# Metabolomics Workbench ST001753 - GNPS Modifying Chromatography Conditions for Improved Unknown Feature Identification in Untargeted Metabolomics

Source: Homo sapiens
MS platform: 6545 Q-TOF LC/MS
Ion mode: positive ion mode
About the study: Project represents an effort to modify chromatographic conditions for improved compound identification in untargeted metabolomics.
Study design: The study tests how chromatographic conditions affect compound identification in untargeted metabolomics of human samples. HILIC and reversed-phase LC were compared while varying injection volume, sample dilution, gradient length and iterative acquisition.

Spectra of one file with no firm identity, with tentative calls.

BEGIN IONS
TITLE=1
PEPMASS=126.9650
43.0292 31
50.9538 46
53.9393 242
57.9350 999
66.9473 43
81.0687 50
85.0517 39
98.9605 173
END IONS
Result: Reads as inorganic or metal-containing ion.

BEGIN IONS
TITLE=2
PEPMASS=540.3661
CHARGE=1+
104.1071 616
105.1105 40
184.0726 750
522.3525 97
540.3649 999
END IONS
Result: Ion C26H55NO8P+, likely [M+H]+ of C26H54NO8P; structure open. Likely class: Glycerophospholipids.
Peaks: m/z 540.3649 C26H55NO8P+ precursor | m/z 522.3525 C26H53NO7P+ (H2O lost) | m/z 184.0726 C5H15NO4P+ | m/z 104.1071 C5H14NO+

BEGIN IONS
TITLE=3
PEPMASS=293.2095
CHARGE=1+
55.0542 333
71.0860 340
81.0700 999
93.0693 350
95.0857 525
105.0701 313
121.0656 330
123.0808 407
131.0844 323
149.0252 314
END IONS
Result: Small ions: 123.0808 C8H11O+, 105.0701 C8H9+, 95.0857 C7H11+, 93.0693 C7H9+, 81.0700 C6H9+, 71.0860 C5H11+, 55.0542 C4H7+. Formula: undetermined. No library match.

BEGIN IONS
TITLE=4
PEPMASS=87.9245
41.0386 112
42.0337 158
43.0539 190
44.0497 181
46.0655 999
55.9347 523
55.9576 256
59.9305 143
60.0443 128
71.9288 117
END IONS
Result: Losses from the precursor: CO to 59.9305. Formula: undetermined. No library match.

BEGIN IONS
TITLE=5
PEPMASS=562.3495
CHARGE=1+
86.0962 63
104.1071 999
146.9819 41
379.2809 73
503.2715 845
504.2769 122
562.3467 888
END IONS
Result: Tentatively the lipid LPC 18:0;O (C26H54NO8P, [M+Na]+).
Peaks: m/z 562.3467 C26H54NNaO8P+ precursor | m/z 503.2715 C23H45NaO8P+ (C3H9N lost) | m/z 379.2809 C21H40NaO4+ | m/z 146.9819 C2H5NaO4P+ | m/z 104.1071 C5H14NO+ | m/z 86.0962 C5H12N+

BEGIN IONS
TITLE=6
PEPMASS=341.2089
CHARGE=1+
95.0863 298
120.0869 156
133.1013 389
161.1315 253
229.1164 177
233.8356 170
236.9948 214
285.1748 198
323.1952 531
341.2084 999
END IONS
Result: Tentative composition C20H30NaO3+.

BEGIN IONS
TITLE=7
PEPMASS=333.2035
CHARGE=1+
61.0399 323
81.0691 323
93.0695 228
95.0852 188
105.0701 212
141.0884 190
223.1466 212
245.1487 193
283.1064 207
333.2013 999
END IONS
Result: Tentative composition C18H30NaO4+.

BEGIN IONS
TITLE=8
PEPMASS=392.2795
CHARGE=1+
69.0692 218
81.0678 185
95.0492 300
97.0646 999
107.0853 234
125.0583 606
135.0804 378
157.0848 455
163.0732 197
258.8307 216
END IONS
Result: Tentative composition C23H38NO4+.
Peaks: m/z 157.0848 C8H13O3+ | m/z 135.0804 C9H11O+ | m/z 107.0853 C8H11+ | m/z 97.0646 C6H9O+ | m/z 95.0492 C6H7O+ | m/z 69.0692 C5H9+

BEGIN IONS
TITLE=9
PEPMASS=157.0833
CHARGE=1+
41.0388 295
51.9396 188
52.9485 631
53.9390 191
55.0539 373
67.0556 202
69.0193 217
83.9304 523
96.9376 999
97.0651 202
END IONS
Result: Formula: undetermined. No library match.

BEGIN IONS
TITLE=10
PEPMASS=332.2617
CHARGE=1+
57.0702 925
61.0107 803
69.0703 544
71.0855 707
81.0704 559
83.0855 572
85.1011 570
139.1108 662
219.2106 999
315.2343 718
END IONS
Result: Losses from the precursor: NH3 to 315.2343. Small ions: 85.1011 C6H13+, 83.0855 C6H11+, 71.0855 C5H11+, 69.0703 C5H9+, 57.0702 C4H9+. Formula candidates: C18H38NO2S+ 0.38. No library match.

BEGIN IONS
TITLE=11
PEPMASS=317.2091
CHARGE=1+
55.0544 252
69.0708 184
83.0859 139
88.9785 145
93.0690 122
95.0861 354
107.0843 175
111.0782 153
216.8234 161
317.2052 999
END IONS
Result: Small ions: 93.0690 C7H9+, 83.0859 C6H11+, 55.0544 C4H7+. Formula: undetermined. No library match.

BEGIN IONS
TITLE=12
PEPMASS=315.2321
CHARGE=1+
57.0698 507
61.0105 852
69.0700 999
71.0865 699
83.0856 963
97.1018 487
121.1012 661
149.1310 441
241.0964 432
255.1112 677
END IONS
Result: Small ions: 121.1012 C9H13+, 83.0856 C6H11+, 69.0700 C5H9+, 57.0698 C4H9+. Formula: undetermined. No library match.

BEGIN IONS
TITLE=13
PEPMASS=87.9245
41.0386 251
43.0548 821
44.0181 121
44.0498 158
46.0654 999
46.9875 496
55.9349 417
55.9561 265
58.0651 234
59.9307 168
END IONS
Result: Formula: undetermined. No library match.

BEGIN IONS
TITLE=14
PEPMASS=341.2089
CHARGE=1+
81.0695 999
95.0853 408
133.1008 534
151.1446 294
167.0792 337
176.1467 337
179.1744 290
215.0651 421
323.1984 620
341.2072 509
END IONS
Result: Ion C20H30NaO3+, likely [M+Na]+ of C20H30O3; structure open.

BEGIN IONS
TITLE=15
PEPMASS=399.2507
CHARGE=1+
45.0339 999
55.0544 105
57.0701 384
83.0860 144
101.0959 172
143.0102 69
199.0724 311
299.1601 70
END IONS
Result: Likely Tri(butoxyethyl)phosphate, CCCCOCCOP(=O)(OCCOCCCC)OCCOCCCC (C18H39O7P, [M+H]+). Likely class: Organic phosphoric acids and derivatives.
Structure candidates for C18H39O7P [M+H]+, most likely first: Tri(butoxyethyl)phosphate, CCCCOCCOP(=O)(OCCOCCCC)OCCOCCCC, p=86% | tris[2-(2-methylpropoxy)ethyl] phosphate, CC(C)COCCOP(=O)(OCCOCC(C)C)OCCOCC(C)C, p=5% | not listed, p=9%
Peaks: m/z 299.1601 C12H28O6P+ (*OP(=O)(OCCOCCCC)OCCOCCCC) | m/z 199.0724 C6H16O5P+ | m/z 143.0102 C2H8O5P+ | m/z 101.0959 C6H13O+ (*CCOCCCC) | m/z 83.0860 C6H11+ | m/z 57.0701 C4H9+ (*CCCC) | m/z 55.0544 C4H7+ | m/z 45.0339 C2H5O+
